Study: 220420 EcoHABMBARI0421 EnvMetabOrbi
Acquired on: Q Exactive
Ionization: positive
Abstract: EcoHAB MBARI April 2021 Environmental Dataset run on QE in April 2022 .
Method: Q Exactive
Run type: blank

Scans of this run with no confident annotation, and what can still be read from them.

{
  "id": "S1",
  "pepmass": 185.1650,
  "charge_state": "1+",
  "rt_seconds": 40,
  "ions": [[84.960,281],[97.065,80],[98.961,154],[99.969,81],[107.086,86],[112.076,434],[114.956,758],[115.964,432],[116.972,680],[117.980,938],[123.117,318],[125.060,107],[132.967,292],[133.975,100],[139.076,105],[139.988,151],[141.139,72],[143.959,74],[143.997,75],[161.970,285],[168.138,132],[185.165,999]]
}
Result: Ion formula C10H21N2O+; adduct and structure open. Much of the strong signal is not assigned to this ion.

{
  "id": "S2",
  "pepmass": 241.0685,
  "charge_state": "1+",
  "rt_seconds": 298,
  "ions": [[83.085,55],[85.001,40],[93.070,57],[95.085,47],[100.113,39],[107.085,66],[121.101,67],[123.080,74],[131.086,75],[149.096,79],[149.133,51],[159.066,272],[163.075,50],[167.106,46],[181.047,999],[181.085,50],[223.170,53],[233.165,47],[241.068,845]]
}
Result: [M+Na]+ of C9H14O6, probably triacetin, CC(=O)OCC(COC(C)=O)OC(C)=O. Likely class: Glycerolipids. (p = 0.85).
Chance of each structure for C9H14O6 [M+Na]+: triacetin, CC(=O)OCC(COC(C)=O)OC(C)=O (85%) | something else (15%)
Peak formulas, by exact mass: 83.085: C6H11+ | 93.070: C7H9+ | 95.085: C7H11+ | 123.080: C8H11O+ | 159.066: C7H11O4+ (loss of C2H3NaO2) | 181.047: C7H10NaO4+ (loss of C2H4O2) | 241.068: C9H14NaO6+ (precursor)

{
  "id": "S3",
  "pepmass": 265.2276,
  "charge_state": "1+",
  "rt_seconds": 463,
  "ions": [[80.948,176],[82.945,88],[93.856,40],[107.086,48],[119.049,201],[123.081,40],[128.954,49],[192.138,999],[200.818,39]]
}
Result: Formula candidates: C16H29N2O+ (58% of fragment height). The first would be C16H28N2O as [M+H]+. Under C16H29N2O+: fragments: 192.138 C12H18NO+, 119.049 C8H7O+, 107.086 C8H11+. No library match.

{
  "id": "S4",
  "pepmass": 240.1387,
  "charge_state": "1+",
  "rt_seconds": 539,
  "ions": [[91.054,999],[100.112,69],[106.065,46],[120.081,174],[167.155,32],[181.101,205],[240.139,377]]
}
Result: Tentatively N,N-dibenzylacetamide, CC(=O)N(Cc1ccccc1)Cc1ccccc1 (C16H17NO, [M+H]+). Likely class: Benzene and substituted derivatives. (p = 0.59).
Chance of each structure for C16H17NO [M+H]+: N,N-dibenzylacetamide, CC(=O)N(Cc1ccccc1)Cc1ccccc1 (59%) | something else (41%)
Peak formulas, by exact mass: 91.054: C7H7+ | 106.065: C7H8N+ | 120.081: C8H10N+ | 181.101: C14H13+ (loss of C2H5NO) | 240.139: C16H18NO+ (precursor)

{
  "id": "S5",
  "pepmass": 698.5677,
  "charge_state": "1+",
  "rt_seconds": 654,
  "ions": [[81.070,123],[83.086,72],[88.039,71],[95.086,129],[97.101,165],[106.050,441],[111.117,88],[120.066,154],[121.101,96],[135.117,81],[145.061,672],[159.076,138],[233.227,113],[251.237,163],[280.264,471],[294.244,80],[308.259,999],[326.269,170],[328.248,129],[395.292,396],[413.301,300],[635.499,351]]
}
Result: Tentatively CCCCCCCCC=CCCCC(CCCCCCCC(=O)NCC(=O)NC(CO)C(=O)O)OC(=O)CCCCCCCCCCC or a related isomer (C39H72N2O7, [M+NH4]+). Likely class: Carboxylic acids and derivatives. (p = 0.52).
Peak formulas, by exact mass: 81.070: C6H9+ | 83.086: C6H11+ | 88.039: C3H6NO2+ | 95.086: C7H11+ | 97.101: C7H13+ | 106.050: C3H8NO3+ | 111.117: C8H15+ | 120.066: C4H10NO3+ | 121.101: C9H13+ | 135.117: C10H15+ | 145.061: C5H9N2O3+ | 159.076: C6H11N2O3+ | 233.227: C17H29+ | 251.237: C17H31O+ | 280.264: C18H34NO+ | 294.244: C18H32NO2+ | 308.259: C19H34NO2+ | 326.269: C19H36NO3+ | 395.292: C22H39N2O4+ | 413.301: C22H41N2O5+ | 635.499: C37H67N2O6+ (loss of C2H9NO)

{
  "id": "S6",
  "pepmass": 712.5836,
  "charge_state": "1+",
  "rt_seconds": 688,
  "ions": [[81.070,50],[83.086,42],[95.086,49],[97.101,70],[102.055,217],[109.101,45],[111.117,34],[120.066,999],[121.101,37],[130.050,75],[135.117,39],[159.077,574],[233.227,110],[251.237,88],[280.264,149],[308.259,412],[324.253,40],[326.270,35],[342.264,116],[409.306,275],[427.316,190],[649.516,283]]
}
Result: Small ions: 159.077 C6H11N2O3+, 130.050 C5H8NO3+, 120.066 C4H10NO3+, 102.055 C4H8NO2+, 97.101 C7H13+, 81.070 C6H9+. Formula candidates: C40H78N3O7+ (100% of fragment height). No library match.

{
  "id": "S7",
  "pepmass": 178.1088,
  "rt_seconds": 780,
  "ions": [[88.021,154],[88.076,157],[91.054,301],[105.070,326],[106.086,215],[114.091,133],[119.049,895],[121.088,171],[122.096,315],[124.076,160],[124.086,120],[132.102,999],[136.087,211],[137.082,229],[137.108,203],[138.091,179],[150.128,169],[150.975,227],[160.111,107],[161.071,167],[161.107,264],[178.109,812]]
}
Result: Ion formula C8H12N5+; adduct and structure open. A better scan would help confirm this.

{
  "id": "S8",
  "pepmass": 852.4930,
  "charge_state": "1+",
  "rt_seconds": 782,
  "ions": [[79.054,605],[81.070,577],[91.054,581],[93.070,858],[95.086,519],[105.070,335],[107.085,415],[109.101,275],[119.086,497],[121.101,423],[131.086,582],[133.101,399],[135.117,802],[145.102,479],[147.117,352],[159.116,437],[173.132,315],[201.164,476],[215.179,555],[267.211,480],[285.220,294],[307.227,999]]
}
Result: Small ions: 173.132 C13H17+, 147.117 C11H15+, 145.102 C11H13+, 135.117 C10H15+, 133.101 C10H13+, 131.086 C10H11+, 121.101 C9H13+, 119.086 C9H11+, 109.101 C8H13+, 107.085 C8H11+, 105.070 C8H9+, 95.086 C7H11+, 93.070 C7H9+, 91.054 C7H7+, 81.070 C6H9+, 79.054 C6H7+. Formula: undetermined. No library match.
